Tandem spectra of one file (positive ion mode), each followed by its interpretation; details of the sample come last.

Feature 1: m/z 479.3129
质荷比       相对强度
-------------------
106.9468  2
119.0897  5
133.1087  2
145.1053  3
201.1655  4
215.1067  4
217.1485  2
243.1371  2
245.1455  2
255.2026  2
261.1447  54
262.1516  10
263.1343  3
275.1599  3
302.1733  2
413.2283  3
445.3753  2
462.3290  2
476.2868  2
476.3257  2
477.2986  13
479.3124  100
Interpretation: The ion is C24H48O7P+. Another ion of the same compound would help confirm this. Eluted at 7.4 min.

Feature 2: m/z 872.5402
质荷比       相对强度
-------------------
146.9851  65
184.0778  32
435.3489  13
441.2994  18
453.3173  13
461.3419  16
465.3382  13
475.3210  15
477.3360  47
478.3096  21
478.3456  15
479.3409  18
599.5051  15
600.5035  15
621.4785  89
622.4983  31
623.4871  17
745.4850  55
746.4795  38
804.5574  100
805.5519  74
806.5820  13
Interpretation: Ion formula probably C47H80NNaO10P+. Another ion of the same compound would help confirm this. Eluted at 8.5 min.
Peak formulas, by exact mass: 146.9851 C4H4O4P+

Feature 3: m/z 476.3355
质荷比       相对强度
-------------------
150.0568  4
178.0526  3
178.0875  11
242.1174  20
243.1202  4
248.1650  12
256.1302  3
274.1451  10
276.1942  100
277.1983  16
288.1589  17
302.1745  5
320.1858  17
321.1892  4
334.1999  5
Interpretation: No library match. Tentative formulas, best first: C28H46NO5+ (score 0.63, explains 87%). If C28H46NO5+: peaks explained: 334.1999 C19H28NO4+, 320.1858 C18H26NO4+, 302.1745 C18H24NO3+, 288.1589 C17H22NO3+, 276.1942 C17H26NO2+, 274.1451 C16H20NO3+, 248.1650 C15H22NO2+, 242.1174 C15H16NO2+, 178.0875 C10H12NO2+. Eluted at 7.5 min.

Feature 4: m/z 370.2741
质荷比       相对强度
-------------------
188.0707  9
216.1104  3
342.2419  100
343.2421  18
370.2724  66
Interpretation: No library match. Tentative formulas, best first: C24H36NO2+ (score 0.60, explains 59%). If right, neutral C24H35NO2, [M+H]+. If C24H36NO2+: fragments: 342.2419 C22H32NO2+, 188.0707 C11H10NO2+. Mass differences fit C2H4 to 342.2419. Eluted at 8.4 min.

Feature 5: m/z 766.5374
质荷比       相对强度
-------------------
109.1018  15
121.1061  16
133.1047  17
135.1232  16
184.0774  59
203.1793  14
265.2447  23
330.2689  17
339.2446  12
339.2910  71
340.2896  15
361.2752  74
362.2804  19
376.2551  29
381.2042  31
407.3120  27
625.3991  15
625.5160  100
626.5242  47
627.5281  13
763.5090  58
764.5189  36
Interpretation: The ion is C43H77NO8P+. Likely class: Glycerophospholipids. Eluted at 7.4 min.
Peak formulas, by exact mass: 626.5242 C37H73NO4P+; 407.3120 C25H43O4+; 361.2752 C23H37O3+; 339.2910 C21H39O3+; 203.1793 C15H23+; 109.1018 C8H13+

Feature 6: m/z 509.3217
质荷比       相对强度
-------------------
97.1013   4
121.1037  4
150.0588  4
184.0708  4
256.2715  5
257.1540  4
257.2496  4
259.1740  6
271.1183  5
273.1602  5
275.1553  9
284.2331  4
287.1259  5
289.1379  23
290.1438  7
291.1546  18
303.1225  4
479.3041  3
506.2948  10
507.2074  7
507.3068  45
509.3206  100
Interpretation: Ion formula probably C30H46NaO5+. Another ion of the same compound would help confirm this. Eluted at 7.4 min.

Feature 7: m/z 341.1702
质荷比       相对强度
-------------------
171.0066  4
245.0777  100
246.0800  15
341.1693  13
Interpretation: Tentatively CCCCOC(=O)c1ccccc1C(=O)OC1(C)CCCCC1 or a related isomer (C19H26O4, [M+Na]+). Eluted at 6.9 min.
Peak formulas, by exact mass: 341.1693 C19H26NaO4+ (precursor); 245.0777 C12H14NaO4+
Possible structures for C19H26O4 [M+Na]+ (probability): CCCCOC(=O)c1ccccc1C(=O)OC1(C)CCCCC1 (0.42); CC(C)COC(=O)c1ccccc1C(=O)OC1(C)CCCCC1 (0.11); CCCCOC(=O)c1ccccc1C(=O)OC(C)C1CCCC1 (0.07); other (0.40)

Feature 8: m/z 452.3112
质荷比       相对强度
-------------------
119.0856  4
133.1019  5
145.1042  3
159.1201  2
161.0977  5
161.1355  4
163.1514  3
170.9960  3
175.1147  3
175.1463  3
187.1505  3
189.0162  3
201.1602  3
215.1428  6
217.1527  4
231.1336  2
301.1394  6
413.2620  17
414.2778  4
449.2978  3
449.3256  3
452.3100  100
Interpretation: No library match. No formula scored well. Fragments with one fitting formula: 133.1019 C10H13+, 119.0856 C9H11+. Eluted at 8.2 min.

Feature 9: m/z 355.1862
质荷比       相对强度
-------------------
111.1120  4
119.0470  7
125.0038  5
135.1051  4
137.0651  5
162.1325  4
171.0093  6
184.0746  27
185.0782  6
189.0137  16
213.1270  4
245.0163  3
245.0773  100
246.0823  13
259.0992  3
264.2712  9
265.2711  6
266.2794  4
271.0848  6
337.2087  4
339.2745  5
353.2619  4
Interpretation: Ion C20H28NaO4+, likely [M+Na]+ of C20H28O4; structure open. Likely class: Benzene and substituted derivatives. This scan alone may not settle the call. Eluted at 7.1 min.
Peak formulas, by exact mass: 245.0773 C12H14NaO4+; 213.1270 C15H17O+; 189.0137 C8H6NaO4+; 119.0470 C6H8NaO+

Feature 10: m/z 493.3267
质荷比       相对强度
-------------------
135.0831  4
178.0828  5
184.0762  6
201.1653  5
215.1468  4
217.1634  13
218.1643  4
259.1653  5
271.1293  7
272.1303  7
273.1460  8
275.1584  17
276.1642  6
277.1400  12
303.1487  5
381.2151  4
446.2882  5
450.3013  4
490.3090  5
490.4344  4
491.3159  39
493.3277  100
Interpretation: The ion is C30H46NaO4+. Another ion of the same compound would help confirm this. Eluted at 7.4 min.

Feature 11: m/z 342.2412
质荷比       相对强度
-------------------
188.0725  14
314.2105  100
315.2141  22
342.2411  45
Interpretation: Ion C22H32NO2+, likely [M+H]+ of C22H31NO2; structure open. Eluted at 7.8 min.
Peak formulas, by exact mass: 342.2411 C22H32NO2+ (precursor); 314.2105 C20H28NO2+
Possible structures for C22H31NO2 [M+H]+ (probability): CCCCCCCCCCc1cc(C(=O)OCC)c2ccccc2n1 (in silico) (0.18); other (0.82)

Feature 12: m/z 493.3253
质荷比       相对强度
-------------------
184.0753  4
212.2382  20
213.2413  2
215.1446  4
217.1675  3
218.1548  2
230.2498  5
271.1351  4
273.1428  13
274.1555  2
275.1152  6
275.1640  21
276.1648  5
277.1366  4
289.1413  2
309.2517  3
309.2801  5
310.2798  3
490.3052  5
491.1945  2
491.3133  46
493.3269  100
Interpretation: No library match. Tentative formulas, best first: C27H45N2O6+ (score 0.17, explains 89%). Eluted at 7.5 min.

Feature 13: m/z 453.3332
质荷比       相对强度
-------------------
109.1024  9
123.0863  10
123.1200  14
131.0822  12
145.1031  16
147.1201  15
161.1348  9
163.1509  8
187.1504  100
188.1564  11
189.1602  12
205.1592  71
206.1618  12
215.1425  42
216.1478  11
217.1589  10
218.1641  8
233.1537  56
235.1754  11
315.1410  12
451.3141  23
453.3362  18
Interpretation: Ion formula probably C30H45O3+. This scan alone may not settle the call. Some main peaks are unassigned, so the spectrum may be mixed. Eluted at 7.6 min.

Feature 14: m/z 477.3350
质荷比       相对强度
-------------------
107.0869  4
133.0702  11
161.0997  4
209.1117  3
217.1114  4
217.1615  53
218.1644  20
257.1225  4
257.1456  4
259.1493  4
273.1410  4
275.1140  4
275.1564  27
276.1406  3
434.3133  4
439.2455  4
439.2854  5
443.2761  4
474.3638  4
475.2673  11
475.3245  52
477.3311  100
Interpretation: Ion formula probably C30H46NaO3+. Another ion of the same compound would help confirm this. Some main peaks are unassigned, so the spectrum may be mixed. Eluted at 8.5 min.

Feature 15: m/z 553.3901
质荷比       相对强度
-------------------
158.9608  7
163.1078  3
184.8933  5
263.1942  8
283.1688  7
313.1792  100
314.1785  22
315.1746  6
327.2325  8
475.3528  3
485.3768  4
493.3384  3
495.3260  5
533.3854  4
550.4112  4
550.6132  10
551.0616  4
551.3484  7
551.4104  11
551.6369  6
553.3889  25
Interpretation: Ion formula probably C30H58NaO5S+. This scan alone may not settle the call. Eluted at 8.9 min.
Peak formulas, by exact mass: 553.3889 C30H58NaO5S+ (precursor); 313.1792 C15H30NaO3S+
Possible structures for C30H58O5S [M+Na]+ (probability): Didodecyl 3,3'-sulphinylbispropionate, CCCCCCCCCCCCOC(=O)CC[S+]([O-])CCC(=O)OCCCCCCCCCCCC (0.24); other (0.76)

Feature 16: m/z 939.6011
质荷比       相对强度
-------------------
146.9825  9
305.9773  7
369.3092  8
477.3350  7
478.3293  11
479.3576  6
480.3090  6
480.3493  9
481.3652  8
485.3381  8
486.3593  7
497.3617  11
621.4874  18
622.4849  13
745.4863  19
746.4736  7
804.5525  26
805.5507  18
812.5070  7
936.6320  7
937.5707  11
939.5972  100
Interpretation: A weak lead: PI 42:6, C51H87O13P, [M+H]+. This scan alone may not settle the call. Eluted at 8.6 min.
Peak formulas, by exact mass: 939.5972 C51H88O13P+ (precursor); 479.3576 C25H51O8+; 146.9825 C4H4O4P+

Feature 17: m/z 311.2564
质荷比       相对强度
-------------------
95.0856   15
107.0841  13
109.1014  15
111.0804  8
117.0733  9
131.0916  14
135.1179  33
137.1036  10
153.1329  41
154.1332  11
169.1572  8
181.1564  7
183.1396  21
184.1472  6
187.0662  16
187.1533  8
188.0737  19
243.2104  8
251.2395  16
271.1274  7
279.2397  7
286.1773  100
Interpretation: The ion is C19H35O3+. This scan alone may not settle the call. Some main peaks are unassigned, so the spectrum may be mixed. Eluted at 7.2 min.

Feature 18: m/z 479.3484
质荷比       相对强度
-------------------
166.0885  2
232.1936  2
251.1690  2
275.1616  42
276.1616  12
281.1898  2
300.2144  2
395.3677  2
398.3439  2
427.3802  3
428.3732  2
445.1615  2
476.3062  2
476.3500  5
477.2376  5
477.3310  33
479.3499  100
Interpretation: Ion formula probably C30H48NaO3+. Another ion of the same compound would help confirm this. Eluted at 8.8 min.

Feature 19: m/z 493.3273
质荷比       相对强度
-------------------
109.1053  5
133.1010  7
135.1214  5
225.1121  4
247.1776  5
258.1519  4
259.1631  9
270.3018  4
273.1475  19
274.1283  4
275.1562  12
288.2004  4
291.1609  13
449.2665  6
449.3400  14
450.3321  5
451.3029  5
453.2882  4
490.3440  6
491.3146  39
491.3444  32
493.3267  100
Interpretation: Ion formula probably C30H46NaO4+. Eluted at 8.4 min.

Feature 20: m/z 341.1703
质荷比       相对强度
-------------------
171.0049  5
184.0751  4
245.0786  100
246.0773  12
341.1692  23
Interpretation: Tentatively CCCCOC(=O)c1ccccc1C(=O)OC1(C)CCCCC1 or a related isomer (C19H26O4, [M+Na]+). Eluted at 6.9 min.
Possible structures for C19H26O4 [M+Na]+ (probability): CCCCOC(=O)c1ccccc1C(=O)OC1(C)CCCCC1 (0.42); CC(C)COC(=O)c1ccccc1C(=O)OC1(C)CCCCC1 (0.11); CCCCOC(=O)c1ccccc1C(=O)OC(C)C1CCCC1 (0.07); other (0.40)

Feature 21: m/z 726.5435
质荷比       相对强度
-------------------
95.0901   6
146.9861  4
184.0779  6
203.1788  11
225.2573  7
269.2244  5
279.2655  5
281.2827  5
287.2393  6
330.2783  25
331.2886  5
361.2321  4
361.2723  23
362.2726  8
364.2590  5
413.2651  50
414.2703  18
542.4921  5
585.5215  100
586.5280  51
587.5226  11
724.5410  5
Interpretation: Ion formula probably C41H77NO7P+. Likely class: Glycerophospholipids. Eluted at 8.3 min.
Peak formulas, by exact mass: 586.5280 C35H73NO3P+; 585.5215 C39H69O3+; 542.4921 C36H64NO2+; 413.2651 C19H42O7P+; 364.2590 C18H39NO4P+; 361.2723 C23H37O3+; 330.2783 C22H36NO+; 287.2393 C20H31O+; 281.2827 C19H37O+; 279.2655 C19H35O+; 269.2244 C20H29+; 225.2573 C16H33+; 203.1788 C15H23+

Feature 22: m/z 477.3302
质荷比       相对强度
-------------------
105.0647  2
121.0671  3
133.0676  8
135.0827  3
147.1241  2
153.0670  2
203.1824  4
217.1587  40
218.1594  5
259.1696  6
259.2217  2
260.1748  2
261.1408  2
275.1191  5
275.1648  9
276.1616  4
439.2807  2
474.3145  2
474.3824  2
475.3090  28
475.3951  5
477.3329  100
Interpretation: Ion formula probably C30H46NaO3+. Another ion of the same compound would help confirm this. Eluted at 8.5 min.

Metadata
Source given for the study: animalia
Mass spectrometer: maXis
Preparation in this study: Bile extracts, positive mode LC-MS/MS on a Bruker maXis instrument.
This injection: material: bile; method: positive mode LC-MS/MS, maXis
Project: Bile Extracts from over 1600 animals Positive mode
